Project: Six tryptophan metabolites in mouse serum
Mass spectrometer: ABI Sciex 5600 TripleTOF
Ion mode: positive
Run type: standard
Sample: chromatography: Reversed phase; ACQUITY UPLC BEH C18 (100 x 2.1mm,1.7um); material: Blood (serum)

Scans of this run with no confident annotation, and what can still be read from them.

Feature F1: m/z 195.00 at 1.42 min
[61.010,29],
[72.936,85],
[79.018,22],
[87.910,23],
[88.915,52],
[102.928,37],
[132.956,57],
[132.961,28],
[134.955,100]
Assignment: Likely inorganic or metal-containing ion.

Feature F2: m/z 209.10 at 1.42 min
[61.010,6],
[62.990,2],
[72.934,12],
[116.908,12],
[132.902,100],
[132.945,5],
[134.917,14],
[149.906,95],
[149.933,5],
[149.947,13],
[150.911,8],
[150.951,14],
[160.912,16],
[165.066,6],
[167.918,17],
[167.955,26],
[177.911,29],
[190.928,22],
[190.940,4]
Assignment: Likely inorganic or metal-containing ion.

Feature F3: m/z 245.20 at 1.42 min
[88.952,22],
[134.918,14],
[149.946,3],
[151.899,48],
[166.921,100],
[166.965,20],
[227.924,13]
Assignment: Likely inorganic or metal-containing ion.

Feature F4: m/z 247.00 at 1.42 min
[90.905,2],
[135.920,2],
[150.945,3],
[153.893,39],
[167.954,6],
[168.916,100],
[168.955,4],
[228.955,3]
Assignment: Likely inorganic or metal-containing ion.

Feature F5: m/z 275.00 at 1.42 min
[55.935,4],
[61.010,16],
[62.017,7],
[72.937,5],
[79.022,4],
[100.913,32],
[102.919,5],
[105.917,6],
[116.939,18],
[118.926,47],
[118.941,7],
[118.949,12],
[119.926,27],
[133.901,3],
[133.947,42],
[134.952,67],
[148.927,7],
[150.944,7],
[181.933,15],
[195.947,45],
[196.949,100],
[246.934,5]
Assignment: Likely inorganic or metal-containing ion.

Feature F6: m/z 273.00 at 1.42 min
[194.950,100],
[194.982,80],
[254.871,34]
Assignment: Likely inorganic or metal-containing ion. A better scan would help confirm this.

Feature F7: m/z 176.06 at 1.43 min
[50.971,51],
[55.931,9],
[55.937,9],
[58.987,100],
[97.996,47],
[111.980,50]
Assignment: Likely inorganic or metal-containing ion. A better scan would help confirm this.

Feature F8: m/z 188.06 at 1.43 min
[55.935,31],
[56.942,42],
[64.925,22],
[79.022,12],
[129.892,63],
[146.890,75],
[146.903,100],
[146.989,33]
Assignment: Likely inorganic or metal-containing ion.
